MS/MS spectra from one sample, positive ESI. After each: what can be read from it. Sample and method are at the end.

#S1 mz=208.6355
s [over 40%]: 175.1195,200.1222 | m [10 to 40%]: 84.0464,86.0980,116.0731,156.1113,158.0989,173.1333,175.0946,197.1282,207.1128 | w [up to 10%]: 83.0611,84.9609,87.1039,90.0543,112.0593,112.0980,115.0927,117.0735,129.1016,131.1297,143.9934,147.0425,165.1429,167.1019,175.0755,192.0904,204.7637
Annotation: No annotation. Observed at 0.8 min.

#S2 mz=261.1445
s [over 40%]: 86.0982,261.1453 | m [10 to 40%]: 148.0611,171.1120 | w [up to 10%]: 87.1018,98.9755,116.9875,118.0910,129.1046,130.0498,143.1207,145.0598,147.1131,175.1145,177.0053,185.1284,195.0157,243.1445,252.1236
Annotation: Ion C11H21N2O5+, likely [M+H]+ of C11H20N2O5; structure open. Observed at 0.8 min.

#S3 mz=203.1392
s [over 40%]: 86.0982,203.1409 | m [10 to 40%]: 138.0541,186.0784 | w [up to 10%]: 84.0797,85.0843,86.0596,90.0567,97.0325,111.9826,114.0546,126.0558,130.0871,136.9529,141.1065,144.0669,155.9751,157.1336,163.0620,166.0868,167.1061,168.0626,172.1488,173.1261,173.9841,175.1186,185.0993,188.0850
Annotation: Ion C9H19N2O3+, likely [M+H]+ of C9H18N2O3; structure open. Some main peaks are unassigned, so the spectrum may be mixed. Observed at 0.8 min.

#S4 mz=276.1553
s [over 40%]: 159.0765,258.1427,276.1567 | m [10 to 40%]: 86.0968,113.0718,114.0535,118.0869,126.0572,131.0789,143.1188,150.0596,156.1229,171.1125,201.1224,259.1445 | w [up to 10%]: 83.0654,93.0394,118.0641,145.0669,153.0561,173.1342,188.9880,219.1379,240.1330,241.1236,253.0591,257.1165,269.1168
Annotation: Ion formula probably C11H22N3O5+. Confidence 0.53. Observed at 0.8 min.
Fragment ions: 86.0968: C5H12N+; 113.0718: C5H9N2O+; 118.0869: C5H12NO2+; 143.1188: C7H15N2O+; 153.0561: C8H9O3+; 159.0765: C6H11N2O3+; 171.1125: C8H15N2O2+; 276.1567: precursor

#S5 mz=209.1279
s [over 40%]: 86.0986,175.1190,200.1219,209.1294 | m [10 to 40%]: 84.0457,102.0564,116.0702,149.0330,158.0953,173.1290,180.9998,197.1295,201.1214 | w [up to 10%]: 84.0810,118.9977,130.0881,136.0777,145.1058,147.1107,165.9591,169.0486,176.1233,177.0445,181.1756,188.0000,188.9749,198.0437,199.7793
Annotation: Fragments with one fitting formula: 116.0702 C5H10NO2+, 84.0810 C5H10N+. Observed at 0.8 min.

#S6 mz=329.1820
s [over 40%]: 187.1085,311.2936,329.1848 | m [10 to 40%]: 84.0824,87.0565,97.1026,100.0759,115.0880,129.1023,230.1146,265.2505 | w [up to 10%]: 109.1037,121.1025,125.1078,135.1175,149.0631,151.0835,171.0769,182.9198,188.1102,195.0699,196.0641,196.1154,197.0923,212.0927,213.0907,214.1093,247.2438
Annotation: Ion formula probably C14H25N4O5+. Confidence 0.53. Observed at 0.8 min.
Fragment ions: 87.0565: C3H7N2O+; 100.0759: C5H10NO+; 115.0880: C5H11N2O+; 121.1025: C9H13+; 125.1078: C7H13N2+; 129.1023: C6H13N2O+; 135.1175: C10H15+; 171.0769: C7H11N2O3+; 187.1085: C8H15N2O3+; 197.0923: C9H13N2O3+; 212.0927: C10H14NO4+; 230.1146: C9H16N3O4+ (loss of C5H9NO); 329.1848: precursor
Possible structures for C14H24N4O5 [M+H]+ (probability): CC(N)C(=O)NC(C)C(=O)N1CCCC1C(=O)NC(C)C(=O)O, p=39%; not listed, p=61%

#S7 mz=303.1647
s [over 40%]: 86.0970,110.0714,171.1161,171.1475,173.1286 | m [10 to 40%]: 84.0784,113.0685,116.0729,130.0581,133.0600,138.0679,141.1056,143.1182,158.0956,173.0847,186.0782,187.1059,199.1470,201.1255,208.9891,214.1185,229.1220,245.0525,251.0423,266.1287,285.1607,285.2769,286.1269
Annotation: Fragments with one fitting formula: 110.0714 C5H8N3+, 86.0970 C5H12N+. Observed at 0.8 min.

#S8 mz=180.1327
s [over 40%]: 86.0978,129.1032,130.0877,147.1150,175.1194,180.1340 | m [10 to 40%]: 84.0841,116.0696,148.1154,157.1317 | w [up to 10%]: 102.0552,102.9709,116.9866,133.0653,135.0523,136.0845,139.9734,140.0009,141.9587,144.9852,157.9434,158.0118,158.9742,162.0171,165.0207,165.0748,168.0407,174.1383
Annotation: Not annotated. Observed at 0.9 min.

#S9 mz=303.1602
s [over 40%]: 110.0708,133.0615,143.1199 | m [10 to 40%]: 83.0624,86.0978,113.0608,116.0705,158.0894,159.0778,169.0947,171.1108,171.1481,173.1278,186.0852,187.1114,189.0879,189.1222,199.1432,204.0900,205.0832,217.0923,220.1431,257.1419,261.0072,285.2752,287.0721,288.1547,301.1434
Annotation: Fragments with one fitting formula: 113.0608 C6H9O2+. Observed at 0.9 min.

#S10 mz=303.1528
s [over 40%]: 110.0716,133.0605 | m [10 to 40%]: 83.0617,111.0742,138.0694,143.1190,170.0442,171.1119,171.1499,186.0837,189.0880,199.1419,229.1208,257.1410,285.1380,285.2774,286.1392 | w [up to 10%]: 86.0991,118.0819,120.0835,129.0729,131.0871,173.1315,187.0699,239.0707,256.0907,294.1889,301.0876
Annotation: Precursor loses C5H8O4 to 171.1119. Fragments with one fitting formula: 171.1499 C9H19N2O+, 143.1190 C7H15N2O+, 110.0716 C5H8N3+. Observed at 0.9 min.

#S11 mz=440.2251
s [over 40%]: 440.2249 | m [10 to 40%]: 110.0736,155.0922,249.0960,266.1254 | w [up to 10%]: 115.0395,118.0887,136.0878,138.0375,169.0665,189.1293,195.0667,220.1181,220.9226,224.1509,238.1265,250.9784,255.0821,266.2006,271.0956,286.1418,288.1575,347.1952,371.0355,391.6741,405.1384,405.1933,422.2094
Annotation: Ion formula probably C18H30N7O6+. Confidence 0.55. Observed at 0.9 min.
Fragment ions: 115.0395: C5H7O3+; 136.0878: C7H10N3+; 220.1181: C9H18NO5+; 249.0960: C6H13N6O5+; 266.1254: C11H16N5O3+; 266.2006: C15H26N2O2+•; 347.1952: C14H27N4O6+ (loss of C4H3N3); 440.2249: precursor
Possible structures for C18H29N7O6 [M+H]+ (probability): CC(C)C(NC(=O)C(CCC(N)=O)NC(=O)C(N)Cc1cnc[nH]1)C(=O)NCC(=O)O (in silico), p=6%; CC(C)C(NC(=O)CNC(=O)C(CCC(N)=O)NC(=O)C(N)Cc1cnc[nH]1)C(=O)O (in silico), p=4%; not listed, p=90%

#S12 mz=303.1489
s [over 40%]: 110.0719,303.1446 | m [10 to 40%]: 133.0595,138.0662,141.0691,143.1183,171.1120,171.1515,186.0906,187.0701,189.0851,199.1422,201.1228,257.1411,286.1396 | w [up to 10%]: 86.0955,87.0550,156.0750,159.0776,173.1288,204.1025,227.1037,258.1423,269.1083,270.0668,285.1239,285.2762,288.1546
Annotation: Fragments with one fitting formula: 138.0662 C6H8N3O+, 87.0550 C3H7N2O+. Observed at 0.9 min.

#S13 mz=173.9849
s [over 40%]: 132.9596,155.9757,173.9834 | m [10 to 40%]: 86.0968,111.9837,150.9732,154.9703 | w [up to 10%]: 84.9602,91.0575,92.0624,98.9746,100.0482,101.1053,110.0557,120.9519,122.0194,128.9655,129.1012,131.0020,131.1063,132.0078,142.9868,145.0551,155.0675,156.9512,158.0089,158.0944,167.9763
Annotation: Precursor loses H2O to 155.9757. Observed at 0.9 min.

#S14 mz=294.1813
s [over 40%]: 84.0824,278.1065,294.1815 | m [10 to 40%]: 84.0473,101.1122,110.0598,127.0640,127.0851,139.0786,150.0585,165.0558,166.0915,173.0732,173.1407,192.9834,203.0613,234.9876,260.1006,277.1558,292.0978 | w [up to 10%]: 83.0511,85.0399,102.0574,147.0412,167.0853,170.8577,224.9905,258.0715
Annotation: Ion formula probably C15H24N3O3+. A better scan would help confirm this. Some main peaks are unassigned, so the spectrum may be mixed. Observed at 0.9 min.

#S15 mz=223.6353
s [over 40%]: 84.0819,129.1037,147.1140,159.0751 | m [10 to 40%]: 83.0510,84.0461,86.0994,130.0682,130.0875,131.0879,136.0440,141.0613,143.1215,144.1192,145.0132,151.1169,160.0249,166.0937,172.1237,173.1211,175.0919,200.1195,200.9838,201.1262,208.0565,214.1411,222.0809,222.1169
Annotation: Unassigned. Observed at 0.9 min.

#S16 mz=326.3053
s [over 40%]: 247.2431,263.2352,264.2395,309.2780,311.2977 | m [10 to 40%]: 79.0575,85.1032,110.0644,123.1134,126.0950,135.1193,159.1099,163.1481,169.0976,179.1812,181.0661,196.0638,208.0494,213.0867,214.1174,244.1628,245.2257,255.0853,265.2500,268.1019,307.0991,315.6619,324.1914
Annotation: Composition C20H40NO2+; not identified further. Some main peaks are unassigned, so the spectrum may be mixed. Observed at 0.9 min.

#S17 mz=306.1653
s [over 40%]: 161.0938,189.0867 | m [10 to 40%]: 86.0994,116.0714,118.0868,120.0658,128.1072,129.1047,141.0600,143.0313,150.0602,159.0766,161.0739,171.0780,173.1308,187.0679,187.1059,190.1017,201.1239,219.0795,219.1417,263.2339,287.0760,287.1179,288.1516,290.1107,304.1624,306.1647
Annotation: Ion formula probably C12H24N3O6+. A better scan would help confirm this. Observed at 1.0 min.

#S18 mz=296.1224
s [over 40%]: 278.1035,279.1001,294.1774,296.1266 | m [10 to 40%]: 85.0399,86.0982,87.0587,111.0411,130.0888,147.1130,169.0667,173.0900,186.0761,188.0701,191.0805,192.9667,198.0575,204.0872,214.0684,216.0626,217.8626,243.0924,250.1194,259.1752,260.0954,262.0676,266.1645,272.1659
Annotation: Fragments with one fitting formula: 147.1130 C6H15N2O2+, 85.0399 C3H5N2O+. Observed at 1.0 min.

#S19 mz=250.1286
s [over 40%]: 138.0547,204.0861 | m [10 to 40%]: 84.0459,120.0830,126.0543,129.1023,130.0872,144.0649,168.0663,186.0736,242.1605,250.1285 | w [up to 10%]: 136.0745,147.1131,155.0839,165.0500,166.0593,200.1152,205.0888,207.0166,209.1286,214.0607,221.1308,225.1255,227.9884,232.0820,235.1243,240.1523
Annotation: Ion formula probably C10H20NO6+. Observed at 1.0 min.

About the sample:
Organism: Mus musculus
MS platform: maXis
Preparation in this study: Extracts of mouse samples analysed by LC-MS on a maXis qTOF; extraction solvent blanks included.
This injection: genotype: wild type; model: MUP-uPA
Project: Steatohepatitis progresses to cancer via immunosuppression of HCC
Tags: HCC, NAFLD, NASH
